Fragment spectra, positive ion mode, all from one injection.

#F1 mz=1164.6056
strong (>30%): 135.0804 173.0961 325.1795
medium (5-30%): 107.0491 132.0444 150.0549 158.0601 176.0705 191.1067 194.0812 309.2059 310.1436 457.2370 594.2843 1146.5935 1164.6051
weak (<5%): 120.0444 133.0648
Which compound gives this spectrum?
Fragments with one fitting formula: 135.0804 C9H11O+, 107.0491 C7H7O+. RT = 8.4 min

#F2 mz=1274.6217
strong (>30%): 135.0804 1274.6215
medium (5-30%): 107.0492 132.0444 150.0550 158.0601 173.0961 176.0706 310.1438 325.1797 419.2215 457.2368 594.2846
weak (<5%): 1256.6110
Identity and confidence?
Fragments with one fitting formula: 135.0804 C9H11O+, 107.0492 C7H7O+. RT = 8.4 min

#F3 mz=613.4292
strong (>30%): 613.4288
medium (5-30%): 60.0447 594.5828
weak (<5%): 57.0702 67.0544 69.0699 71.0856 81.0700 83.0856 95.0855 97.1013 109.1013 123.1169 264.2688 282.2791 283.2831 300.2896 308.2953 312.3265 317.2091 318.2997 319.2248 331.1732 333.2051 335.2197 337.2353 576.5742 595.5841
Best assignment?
Ion formula probably C32H62NaO9+. This ion alone may not settle the call. RT = 8.5 min

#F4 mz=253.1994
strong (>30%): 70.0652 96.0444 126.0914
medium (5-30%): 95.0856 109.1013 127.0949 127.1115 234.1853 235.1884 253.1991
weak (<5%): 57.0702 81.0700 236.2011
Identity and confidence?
Ion formula C15H26NO2+; adduct and structure open. The selected precursor is its M+1 isotope peak. (p = 0.98). RT = 9.5 min

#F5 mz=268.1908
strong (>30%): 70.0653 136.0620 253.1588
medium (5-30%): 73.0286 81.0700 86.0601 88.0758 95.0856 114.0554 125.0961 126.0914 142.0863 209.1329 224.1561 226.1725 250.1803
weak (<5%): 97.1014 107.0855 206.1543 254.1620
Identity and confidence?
Losses from the precursor: H2O to 250.1803. Fragments with one fitting formula: 142.0863 C7H12NO2+, 126.0914 C7H12NO+, 125.0961 C8H13O+, 114.0554 C5H8NO2+, 95.0856 C7H11+, 88.0758 C4H10NO+, 86.0601 C4H8NO+, 81.0700 C6H9+, 73.0286 C3H5O2+, 70.0653 C4H8N+. RT = 9.8 min

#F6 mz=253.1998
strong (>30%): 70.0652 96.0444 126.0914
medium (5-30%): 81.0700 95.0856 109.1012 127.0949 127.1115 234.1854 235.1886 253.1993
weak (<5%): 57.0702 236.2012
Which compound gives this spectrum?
Ion formula C15H26NO2+; adduct and structure open. The selected precursor is its M+1 isotope peak. (p = 0.97). RT = 9.9 min

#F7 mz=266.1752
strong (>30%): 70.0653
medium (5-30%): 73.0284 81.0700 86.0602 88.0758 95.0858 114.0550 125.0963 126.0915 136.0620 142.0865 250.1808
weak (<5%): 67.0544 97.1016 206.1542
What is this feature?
Ion formula probably C15H24NO3+. (p = 0.76). RT = 10.1 min.
Peaks:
67.0544 C5H7+
70.0653 C4H8N+
73.0284 C3H5O2+
81.0700 C6H9+
86.0602 C4H8NO+
88.0758 C4H10NO+
95.0858 C7H11+
97.1016 C7H13+
114.0550 C5H8NO2+
125.0963 C8H13O+
126.0915 C7H12NO+
142.0865 C7H12NO2+
206.1542 C13H20NO+ (C2H4O2 lost)

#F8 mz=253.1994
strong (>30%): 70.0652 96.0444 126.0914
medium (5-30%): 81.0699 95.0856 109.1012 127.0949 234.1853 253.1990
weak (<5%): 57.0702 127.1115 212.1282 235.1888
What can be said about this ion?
Ion formula C15H26NO2+; adduct and structure open. The selected precursor is its M+1 isotope peak. (p = 0.98). RT = 10.6 min

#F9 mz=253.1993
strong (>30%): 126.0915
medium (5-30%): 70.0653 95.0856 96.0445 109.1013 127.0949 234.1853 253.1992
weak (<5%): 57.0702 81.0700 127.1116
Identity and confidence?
Ion formula C15H26NO2+; adduct and structure open. The selected precursor is its M+1 isotope peak. (p = 0.98). RT = 11.5 min

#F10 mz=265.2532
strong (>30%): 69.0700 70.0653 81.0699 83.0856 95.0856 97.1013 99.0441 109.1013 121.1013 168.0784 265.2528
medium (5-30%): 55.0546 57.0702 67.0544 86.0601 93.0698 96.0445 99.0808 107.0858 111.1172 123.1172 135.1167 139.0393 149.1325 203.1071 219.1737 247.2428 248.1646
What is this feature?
Losses from the precursor: H2O to 247.2428. Fragments with one fitting formula: 149.1325 C11H17+, 135.1167 C10H15+, 123.1172 C9H15+, 111.1172 C8H15+, 109.1013 C8H13+, 107.0858 C8H11+, 99.0808 C6H11O+, 97.1013 C7H13+, 95.0856 C7H11+, 93.0698 C7H9+, 83.0856 C6H11+, 81.0699 C6H9+, 69.0700 C5H9+, 67.0544 C5H7+, 57.0702 C4H9+, 55.0546 C4H7+. RT = 11.7 min

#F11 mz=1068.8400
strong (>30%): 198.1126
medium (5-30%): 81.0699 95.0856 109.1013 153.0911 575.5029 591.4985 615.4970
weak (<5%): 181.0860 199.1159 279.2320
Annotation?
Fragments with one fitting formula: 109.1013 C8H13+, 95.0856 C7H11+, 81.0699 C6H9+. RT = 11.9 min

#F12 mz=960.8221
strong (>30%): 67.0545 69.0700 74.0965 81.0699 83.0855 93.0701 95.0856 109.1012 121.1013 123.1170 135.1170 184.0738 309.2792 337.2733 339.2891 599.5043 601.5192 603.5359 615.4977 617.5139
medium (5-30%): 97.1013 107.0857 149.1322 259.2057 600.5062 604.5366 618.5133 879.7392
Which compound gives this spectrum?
Fragments with one fitting formula: 149.1322 C11H17+, 135.1170 C10H15+, 123.1170 C9H15+, 109.1012 C8H13+, 107.0857 C8H11+, 97.1013 C7H13+, 95.0856 C7H11+, 93.0701 C7H9+, 83.0855 C6H11+, 81.0699 C6H9+, 74.0965 C4H12N+, 69.0700 C5H9+, 67.0545 C5H7+. RT = 12.0 min

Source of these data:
Organism or sample type: Alternaria
Mass spectrometer: Q Exactive
This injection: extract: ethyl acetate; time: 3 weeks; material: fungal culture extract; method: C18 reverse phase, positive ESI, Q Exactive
Study: Chemical and Genetic Fungal Diversity
Accession: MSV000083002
